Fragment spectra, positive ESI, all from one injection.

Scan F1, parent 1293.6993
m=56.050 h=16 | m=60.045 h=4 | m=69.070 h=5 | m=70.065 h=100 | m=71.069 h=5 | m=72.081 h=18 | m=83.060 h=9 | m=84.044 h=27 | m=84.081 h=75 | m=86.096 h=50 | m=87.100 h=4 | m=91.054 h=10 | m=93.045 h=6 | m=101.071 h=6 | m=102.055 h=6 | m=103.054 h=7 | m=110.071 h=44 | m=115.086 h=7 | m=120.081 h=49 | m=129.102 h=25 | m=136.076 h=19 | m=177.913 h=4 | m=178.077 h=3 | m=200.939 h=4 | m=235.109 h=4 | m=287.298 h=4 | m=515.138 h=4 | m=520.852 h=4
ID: Small ions: 136.076 C8H10NO+, 129.102 C6H13N2O+, 120.081 C8H10N+, 115.086 C5H11N2O+, 110.071 C5H8N3+, 103.054 C8H7+, 102.055 C4H8NO2+, 101.071 C4H9N2O+, 93.045 C5H5N2+, 91.054 C7H7+, 86.096 C5H12N+, 84.081 C5H10N+, 84.044 C4H6NO+, 83.060 C4H7N2+, 72.081 C4H10N+, 70.065 C4H8N+, 69.070 C5H9+, 56.050 C3H6N+. No formula scored well. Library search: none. RT = 4.9 min

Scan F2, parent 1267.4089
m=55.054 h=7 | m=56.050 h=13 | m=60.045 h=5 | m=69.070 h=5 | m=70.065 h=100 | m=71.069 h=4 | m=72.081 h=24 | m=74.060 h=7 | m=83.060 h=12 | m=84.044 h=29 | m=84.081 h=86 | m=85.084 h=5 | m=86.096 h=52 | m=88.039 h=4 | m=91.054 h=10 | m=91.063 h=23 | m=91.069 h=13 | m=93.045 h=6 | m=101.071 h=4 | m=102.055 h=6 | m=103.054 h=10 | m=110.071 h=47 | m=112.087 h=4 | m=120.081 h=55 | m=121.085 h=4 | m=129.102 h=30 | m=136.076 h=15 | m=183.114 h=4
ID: Small ions: 136.076 C8H10NO+, 129.102 C6H13N2O+, 120.081 C8H10N+, 110.071 C5H8N3+, 103.054 C8H7+, 102.055 C4H8NO2+, 93.045 C5H5N2+, 91.054 C7H7+, 86.096 C5H12N+, 84.081 C5H10N+, 84.044 C4H6NO+, 83.060 C4H7N2+, 74.060 C3H8NO+, 72.081 C4H10N+, 70.065 C4H8N+, 69.070 C5H9+, 56.050 C3H6N+, 55.054 C4H7+. No formula scored well. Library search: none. RT = 4.9 min

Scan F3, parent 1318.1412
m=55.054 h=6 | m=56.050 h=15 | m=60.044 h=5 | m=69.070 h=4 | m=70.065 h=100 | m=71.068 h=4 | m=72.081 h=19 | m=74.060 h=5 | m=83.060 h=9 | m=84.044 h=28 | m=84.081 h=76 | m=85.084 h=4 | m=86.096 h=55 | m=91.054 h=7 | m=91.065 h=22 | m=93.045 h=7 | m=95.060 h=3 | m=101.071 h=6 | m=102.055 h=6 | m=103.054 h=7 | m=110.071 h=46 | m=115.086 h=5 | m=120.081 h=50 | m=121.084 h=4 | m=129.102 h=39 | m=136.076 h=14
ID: Small ions: 136.076 C8H10NO+, 129.102 C6H13N2O+, 120.081 C8H10N+, 110.071 C5H8N3+, 103.054 C8H7+, 102.055 C4H8NO2+, 101.071 C4H9N2O+, 93.045 C5H5N2+, 91.054 C7H7+, 86.096 C5H12N+, 84.081 C5H10N+, 84.044 C4H6NO+, 83.060 C4H7N2+, 72.081 C4H10N+, 70.065 C4H8N+, 56.050 C3H6N+, 55.054 C4H7+. No formula scored well. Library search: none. RT = 5.0 min

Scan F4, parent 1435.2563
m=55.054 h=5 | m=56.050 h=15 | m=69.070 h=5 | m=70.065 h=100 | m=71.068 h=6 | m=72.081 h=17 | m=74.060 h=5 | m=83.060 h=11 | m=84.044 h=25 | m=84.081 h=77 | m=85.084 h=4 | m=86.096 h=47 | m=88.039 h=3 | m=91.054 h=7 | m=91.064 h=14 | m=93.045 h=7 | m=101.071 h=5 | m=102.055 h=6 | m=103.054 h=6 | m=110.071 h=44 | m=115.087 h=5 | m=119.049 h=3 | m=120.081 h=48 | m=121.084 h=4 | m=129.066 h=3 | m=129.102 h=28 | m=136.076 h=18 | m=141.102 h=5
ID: Small ions: 136.076 C8H10NO+, 129.102 C6H13N2O+, 120.081 C8H10N+, 110.071 C5H8N3+, 103.054 C8H7+, 102.055 C4H8NO2+, 93.045 C5H5N2+, 91.054 C7H7+, 86.096 C5H12N+, 84.081 C5H10N+, 84.044 C4H6NO+, 83.060 C4H7N2+, 74.060 C3H8NO+, 72.081 C4H10N+, 70.065 C4H8N+, 69.070 C5H9+, 56.050 C3H6N+. No formula scored well. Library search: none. RT = 5.0 min

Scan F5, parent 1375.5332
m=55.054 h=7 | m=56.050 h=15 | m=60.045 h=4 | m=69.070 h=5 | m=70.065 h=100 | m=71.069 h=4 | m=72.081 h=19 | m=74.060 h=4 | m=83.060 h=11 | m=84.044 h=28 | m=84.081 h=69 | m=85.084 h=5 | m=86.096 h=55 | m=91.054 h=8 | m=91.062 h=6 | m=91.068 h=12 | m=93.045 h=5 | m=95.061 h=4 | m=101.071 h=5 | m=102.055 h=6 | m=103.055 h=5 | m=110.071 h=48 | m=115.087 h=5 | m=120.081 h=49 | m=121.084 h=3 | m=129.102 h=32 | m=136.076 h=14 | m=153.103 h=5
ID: Small ions: 136.076 C8H10NO+, 129.102 C6H13N2O+, 120.081 C8H10N+, 110.071 C5H8N3+, 103.055 C8H7+, 102.055 C4H8NO2+, 93.045 C5H5N2+, 91.054 C7H7+, 86.096 C5H12N+, 84.081 C5H10N+, 84.044 C4H6NO+, 83.060 C4H7N2+, 72.081 C4H10N+, 70.065 C4H8N+, 69.070 C5H9+, 56.050 C3H6N+, 55.054 C4H7+. No formula scored well. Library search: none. RT = 5.0 min

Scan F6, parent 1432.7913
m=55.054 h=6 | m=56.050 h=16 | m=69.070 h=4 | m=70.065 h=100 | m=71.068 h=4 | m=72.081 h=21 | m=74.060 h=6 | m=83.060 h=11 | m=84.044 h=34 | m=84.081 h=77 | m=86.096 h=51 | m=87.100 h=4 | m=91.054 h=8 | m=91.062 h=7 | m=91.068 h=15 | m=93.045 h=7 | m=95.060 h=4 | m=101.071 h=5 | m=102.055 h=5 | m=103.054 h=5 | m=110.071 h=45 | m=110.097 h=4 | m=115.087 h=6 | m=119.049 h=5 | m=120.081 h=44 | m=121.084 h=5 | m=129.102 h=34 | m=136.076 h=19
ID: Small ions: 136.076 C8H10NO+, 129.102 C6H13N2O+, 120.081 C8H10N+, 115.087 C5H11N2O+, 110.071 C5H8N3+, 102.055 C4H8NO2+, 101.071 C4H9N2O+, 93.045 C5H5N2+, 91.054 C7H7+, 86.096 C5H12N+, 84.081 C5H10N+, 84.044 C4H6NO+, 83.060 C4H7N2+, 74.060 C3H8NO+, 72.081 C4H10N+, 70.065 C4H8N+, 56.050 C3H6N+, 55.054 C4H7+. No formula scored well. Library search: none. RT = 5.0 min

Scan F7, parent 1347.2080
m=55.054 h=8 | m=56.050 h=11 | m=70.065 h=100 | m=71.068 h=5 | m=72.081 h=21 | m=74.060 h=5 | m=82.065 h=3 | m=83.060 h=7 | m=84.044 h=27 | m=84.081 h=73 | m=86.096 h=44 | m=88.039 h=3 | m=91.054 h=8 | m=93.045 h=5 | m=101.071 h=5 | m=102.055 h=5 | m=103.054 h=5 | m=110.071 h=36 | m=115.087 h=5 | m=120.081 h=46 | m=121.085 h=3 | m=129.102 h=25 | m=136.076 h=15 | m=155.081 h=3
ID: Small ions: 136.076 C8H10NO+, 129.102 C6H13N2O+, 120.081 C8H10N+, 115.087 C5H11N2O+, 110.071 C5H8N3+, 103.054 C8H7+, 93.045 C5H5N2+, 91.054 C7H7+, 86.096 C5H12N+, 84.081 C5H10N+, 84.044 C4H6NO+, 83.060 C4H7N2+, 74.060 C3H8NO+, 72.081 C4H10N+, 70.065 C4H8N+, 56.050 C3H6N+, 55.054 C4H7+. No formula scored well. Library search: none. RT = 5.0 min

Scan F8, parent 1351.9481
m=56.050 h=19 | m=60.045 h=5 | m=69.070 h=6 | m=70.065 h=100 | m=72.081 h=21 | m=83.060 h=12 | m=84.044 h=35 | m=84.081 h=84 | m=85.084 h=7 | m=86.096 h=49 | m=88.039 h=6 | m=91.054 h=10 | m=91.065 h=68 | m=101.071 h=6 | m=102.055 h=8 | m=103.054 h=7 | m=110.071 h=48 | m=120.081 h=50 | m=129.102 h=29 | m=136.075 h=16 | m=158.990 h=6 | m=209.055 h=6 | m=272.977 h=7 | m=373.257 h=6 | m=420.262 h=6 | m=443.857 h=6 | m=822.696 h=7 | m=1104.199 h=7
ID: Small ions: 136.075 C8H10NO+, 129.102 C6H13N2O+, 120.081 C8H10N+, 110.071 C5H8N3+, 103.054 C8H7+, 102.055 C4H8NO2+, 101.071 C4H9N2O+, 91.054 C7H7+, 88.039 C3H6NO2+, 86.096 C5H12N+, 84.081 C5H10N+, 84.044 C4H6NO+, 83.060 C4H7N2+, 72.081 C4H10N+, 70.065 C4H8N+, 69.070 C5H9+, 56.050 C3H6N+. No formula scored well. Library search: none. RT = 5.0 min

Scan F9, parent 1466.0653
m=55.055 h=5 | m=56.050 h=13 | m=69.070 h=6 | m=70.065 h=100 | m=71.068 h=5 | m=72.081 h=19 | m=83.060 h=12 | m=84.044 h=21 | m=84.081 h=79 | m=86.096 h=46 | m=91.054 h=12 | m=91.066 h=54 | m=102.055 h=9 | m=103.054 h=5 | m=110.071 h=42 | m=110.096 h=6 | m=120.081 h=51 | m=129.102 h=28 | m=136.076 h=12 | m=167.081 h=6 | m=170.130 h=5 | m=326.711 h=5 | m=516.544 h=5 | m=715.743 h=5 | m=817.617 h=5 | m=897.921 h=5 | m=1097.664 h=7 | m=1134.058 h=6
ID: Small ions: 167.081 C8H11N2O2+, 136.076 C8H10NO+, 129.102 C6H13N2O+, 120.081 C8H10N+, 110.096 C7H12N+, 110.071 C5H8N3+, 102.055 C4H8NO2+, 91.054 C7H7+, 86.096 C5H12N+, 84.081 C5H10N+, 84.044 C4H6NO+, 83.060 C4H7N2+, 72.081 C4H10N+, 70.065 C4H8N+, 69.070 C5H9+, 56.050 C3H6N+, 55.055 C4H7+. No formula scored well. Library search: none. RT = 5.0 min

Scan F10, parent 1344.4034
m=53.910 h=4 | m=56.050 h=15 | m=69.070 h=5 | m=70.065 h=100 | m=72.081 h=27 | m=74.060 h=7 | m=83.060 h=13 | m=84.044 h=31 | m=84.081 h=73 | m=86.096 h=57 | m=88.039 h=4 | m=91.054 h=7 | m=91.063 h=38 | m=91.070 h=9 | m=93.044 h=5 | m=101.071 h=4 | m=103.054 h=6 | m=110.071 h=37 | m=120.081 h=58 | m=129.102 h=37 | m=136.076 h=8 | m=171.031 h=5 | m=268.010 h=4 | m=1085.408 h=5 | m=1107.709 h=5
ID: Small ions: 136.076 C8H10NO+, 129.102 C6H13N2O+, 120.081 C8H10N+, 110.071 C5H8N3+, 103.054 C8H7+, 91.054 C7H7+, 86.096 C5H12N+, 84.081 C5H10N+, 84.044 C4H6NO+, 83.060 C4H7N2+, 74.060 C3H8NO+, 72.081 C4H10N+, 70.065 C4H8N+, 56.050 C3H6N+. No formula scored well. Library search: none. RT = 5.0 min

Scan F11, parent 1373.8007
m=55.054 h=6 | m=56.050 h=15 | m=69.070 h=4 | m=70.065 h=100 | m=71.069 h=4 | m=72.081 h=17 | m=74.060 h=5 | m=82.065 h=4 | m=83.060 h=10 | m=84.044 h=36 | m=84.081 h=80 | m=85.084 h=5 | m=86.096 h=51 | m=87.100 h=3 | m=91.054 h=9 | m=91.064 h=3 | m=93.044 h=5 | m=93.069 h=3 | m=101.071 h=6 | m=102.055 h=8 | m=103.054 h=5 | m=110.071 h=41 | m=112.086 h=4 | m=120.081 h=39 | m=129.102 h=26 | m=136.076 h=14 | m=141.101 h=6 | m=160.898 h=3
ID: Small ions: 136.076 C8H10NO+, 129.102 C6H13N2O+, 120.081 C8H10N+, 110.071 C5H8N3+, 103.054 C8H7+, 102.055 C4H8NO2+, 101.071 C4H9N2O+, 93.044 C5H5N2+, 91.054 C7H7+, 86.096 C5H12N+, 84.081 C5H10N+, 84.044 C4H6NO+, 83.060 C4H7N2+, 74.060 C3H8NO+, 72.081 C4H10N+, 70.065 C4H8N+, 56.050 C3H6N+, 55.054 C4H7+. No formula scored well. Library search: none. RT = 5.0 min

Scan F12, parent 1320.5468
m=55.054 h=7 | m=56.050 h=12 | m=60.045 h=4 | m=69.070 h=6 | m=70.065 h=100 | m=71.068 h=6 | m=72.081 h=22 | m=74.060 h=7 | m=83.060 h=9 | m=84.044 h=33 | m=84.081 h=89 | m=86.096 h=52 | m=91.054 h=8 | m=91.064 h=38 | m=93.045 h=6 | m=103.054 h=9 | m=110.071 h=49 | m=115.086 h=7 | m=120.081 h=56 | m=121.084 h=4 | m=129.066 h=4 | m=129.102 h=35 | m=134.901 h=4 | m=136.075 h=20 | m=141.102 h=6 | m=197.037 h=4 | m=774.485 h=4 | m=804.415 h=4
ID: Small ions: 141.102 C7H13N2O+, 136.075 C8H10NO+, 129.102 C6H13N2O+, 120.081 C8H10N+, 115.086 C5H11N2O+, 110.071 C5H8N3+, 103.054 C8H7+, 93.045 C5H5N2+, 91.054 C7H7+, 86.096 C5H12N+, 84.081 C5H10N+, 84.044 C4H6NO+, 83.060 C4H7N2+, 74.060 C3H8NO+, 72.081 C4H10N+, 70.065 C4H8N+, 69.070 C5H9+, 56.050 C3H6N+, 55.054 C4H7+. No formula scored well. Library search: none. RT = 5.0 min

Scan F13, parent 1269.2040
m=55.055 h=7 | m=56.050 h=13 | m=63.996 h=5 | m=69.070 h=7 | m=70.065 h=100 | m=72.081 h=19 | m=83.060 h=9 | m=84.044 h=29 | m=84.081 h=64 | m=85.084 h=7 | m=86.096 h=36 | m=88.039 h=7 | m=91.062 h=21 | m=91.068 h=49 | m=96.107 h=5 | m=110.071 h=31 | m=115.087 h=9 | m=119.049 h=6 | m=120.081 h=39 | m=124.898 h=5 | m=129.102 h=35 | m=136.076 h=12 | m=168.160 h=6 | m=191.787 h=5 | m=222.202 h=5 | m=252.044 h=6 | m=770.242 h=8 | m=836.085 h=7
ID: Small ions: 136.076 C8H10NO+, 129.102 C6H13N2O+, 120.081 C8H10N+, 115.087 C5H11N2O+, 110.071 C5H8N3+, 88.039 C3H6NO2+, 86.096 C5H12N+, 84.081 C5H10N+, 84.044 C4H6NO+, 83.060 C4H7N2+, 72.081 C4H10N+, 70.065 C4H8N+, 69.070 C5H9+, 56.050 C3H6N+, 55.055 C4H7+. No formula scored well. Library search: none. RT = 5.0 min

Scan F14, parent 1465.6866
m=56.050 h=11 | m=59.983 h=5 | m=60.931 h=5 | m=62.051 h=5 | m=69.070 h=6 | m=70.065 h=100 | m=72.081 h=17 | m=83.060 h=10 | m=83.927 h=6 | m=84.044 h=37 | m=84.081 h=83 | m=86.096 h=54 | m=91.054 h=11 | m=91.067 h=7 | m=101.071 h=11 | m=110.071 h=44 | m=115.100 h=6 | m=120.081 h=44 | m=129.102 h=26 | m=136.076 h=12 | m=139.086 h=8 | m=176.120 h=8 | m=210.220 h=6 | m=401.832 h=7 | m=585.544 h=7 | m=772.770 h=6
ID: Small ions: 139.086 C7H11N2O+, 136.076 C8H10NO+, 129.102 C6H13N2O+, 120.081 C8H10N+, 110.071 C5H8N3+, 101.071 C4H9N2O+, 91.054 C7H7+, 86.096 C5H12N+, 84.081 C5H10N+, 84.044 C4H6NO+, 83.060 C4H7N2+, 72.081 C4H10N+, 70.065 C4H8N+, 69.070 C5H9+, 56.050 C3H6N+. No formula scored well. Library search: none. RT = 5.0 min

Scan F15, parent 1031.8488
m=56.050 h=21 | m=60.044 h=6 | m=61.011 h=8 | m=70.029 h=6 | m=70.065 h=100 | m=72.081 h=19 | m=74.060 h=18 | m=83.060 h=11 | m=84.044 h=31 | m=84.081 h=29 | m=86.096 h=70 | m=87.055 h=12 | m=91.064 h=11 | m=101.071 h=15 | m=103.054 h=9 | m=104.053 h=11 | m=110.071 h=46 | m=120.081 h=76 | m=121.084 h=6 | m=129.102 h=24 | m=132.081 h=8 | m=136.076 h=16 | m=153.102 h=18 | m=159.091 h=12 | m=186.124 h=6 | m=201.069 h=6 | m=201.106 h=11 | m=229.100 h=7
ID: Small ions: 159.091 C10H11N2+, 153.102 C8H13N2O+, 136.076 C8H10NO+, 132.081 C9H10N+, 129.102 C6H13N2O+, 120.081 C8H10N+, 110.071 C5H8N3+, 103.054 C8H7+, 101.071 C4H9N2O+, 87.055 C3H7N2O+, 86.096 C5H12N+, 84.081 C5H10N+, 84.044 C4H6NO+, 83.060 C4H7N2+, 74.060 C3H8NO+, 72.081 C4H10N+, 70.065 C4H8N+, 70.029 C3H4NO+, 60.044 C2H6NO+, 56.050 C3H6N+. No formula scored well. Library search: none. RT = 5.0 min

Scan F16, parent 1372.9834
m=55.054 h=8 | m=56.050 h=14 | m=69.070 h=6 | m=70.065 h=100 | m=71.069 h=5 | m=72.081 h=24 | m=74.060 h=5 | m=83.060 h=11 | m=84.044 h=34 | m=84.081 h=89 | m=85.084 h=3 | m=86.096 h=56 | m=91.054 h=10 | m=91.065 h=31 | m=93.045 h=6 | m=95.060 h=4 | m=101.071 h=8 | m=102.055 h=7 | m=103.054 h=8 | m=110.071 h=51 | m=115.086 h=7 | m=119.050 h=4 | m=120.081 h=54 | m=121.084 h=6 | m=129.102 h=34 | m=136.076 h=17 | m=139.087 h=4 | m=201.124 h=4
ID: Small ions: 136.076 C8H10NO+, 129.102 C6H13N2O+, 120.081 C8H10N+, 115.086 C5H11N2O+, 110.071 C5H8N3+, 103.054 C8H7+, 102.055 C4H8NO2+, 101.071 C4H9N2O+, 93.045 C5H5N2+, 91.054 C7H7+, 86.096 C5H12N+, 84.081 C5H10N+, 84.044 C4H6NO+, 83.060 C4H7N2+, 72.081 C4H10N+, 70.065 C4H8N+, 69.070 C5H9+, 56.050 C3H6N+, 55.054 C4H7+. No formula scored well. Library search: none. RT = 5.0 min

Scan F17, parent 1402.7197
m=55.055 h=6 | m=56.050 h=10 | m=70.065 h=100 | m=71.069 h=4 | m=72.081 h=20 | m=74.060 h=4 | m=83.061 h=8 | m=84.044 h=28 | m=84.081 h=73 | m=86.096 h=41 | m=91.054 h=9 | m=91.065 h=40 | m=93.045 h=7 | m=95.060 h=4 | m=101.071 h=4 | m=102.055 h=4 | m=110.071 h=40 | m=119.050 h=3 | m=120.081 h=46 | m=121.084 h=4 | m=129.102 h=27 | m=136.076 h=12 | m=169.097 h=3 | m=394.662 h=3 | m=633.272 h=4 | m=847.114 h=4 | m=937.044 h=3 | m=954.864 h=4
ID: Small ions: 129.102 C6H13N2O+, 120.081 C8H10N+, 110.071 C5H8N3+, 93.045 C5H5N2+, 91.054 C7H7+, 86.096 C5H12N+, 84.081 C5H10N+, 84.044 C4H6NO+, 83.061 C4H7N2+, 72.081 C4H10N+, 70.065 C4H8N+, 56.050 C3H6N+, 55.055 C4H7+. No formula scored well. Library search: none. RT = 5.0 min

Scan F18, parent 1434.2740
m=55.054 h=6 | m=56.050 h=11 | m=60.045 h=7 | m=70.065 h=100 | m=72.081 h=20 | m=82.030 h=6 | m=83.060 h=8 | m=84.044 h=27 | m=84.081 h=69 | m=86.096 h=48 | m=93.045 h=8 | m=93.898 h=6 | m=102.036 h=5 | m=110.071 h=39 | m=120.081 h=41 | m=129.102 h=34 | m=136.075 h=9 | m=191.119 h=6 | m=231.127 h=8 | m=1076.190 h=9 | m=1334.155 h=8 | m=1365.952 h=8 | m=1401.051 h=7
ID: Small ions: 136.075 C8H10NO+, 129.102 C6H13N2O+, 120.081 C8H10N+, 110.071 C5H8N3+, 93.045 C5H5N2+, 86.096 C5H12N+, 84.081 C5H10N+, 84.044 C4H6NO+, 83.060 C4H7N2+, 72.081 C4H10N+, 70.065 C4H8N+, 60.045 C2H6NO+, 56.050 C3H6N+, 55.054 C4H7+. No formula scored well. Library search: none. RT = 5.0 min

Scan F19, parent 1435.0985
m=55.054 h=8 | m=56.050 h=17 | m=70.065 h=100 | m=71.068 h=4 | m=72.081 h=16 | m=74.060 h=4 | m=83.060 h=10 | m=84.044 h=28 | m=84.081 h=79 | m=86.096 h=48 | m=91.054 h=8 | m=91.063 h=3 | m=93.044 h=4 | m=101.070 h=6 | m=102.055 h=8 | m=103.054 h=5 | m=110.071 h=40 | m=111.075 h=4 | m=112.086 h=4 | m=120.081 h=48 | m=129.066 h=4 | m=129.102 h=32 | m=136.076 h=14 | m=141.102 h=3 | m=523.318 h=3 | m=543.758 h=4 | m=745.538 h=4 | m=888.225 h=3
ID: Small ions: 136.076 C8H10NO+, 129.102 C6H13N2O+, 120.081 C8H10N+, 110.071 C5H8N3+, 103.054 C8H7+, 102.055 C4H8NO2+, 101.070 C4H9N2O+, 91.054 C7H7+, 86.096 C5H12N+, 84.081 C5H10N+, 84.044 C4H6NO+, 83.060 C4H7N2+, 72.081 C4H10N+, 70.065 C4H8N+, 56.050 C3H6N+, 55.054 C4H7+. No formula scored well. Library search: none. RT = 5.0 min

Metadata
Species: Mus musculus
Mass spectrometer: Q Exactive
Preparation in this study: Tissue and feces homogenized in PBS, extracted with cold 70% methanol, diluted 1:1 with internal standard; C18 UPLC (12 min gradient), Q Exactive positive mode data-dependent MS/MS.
Extract: 70% methanol
Genotype: wild type
Material: feces
Dataset: BAAT knockout mouse metabolome
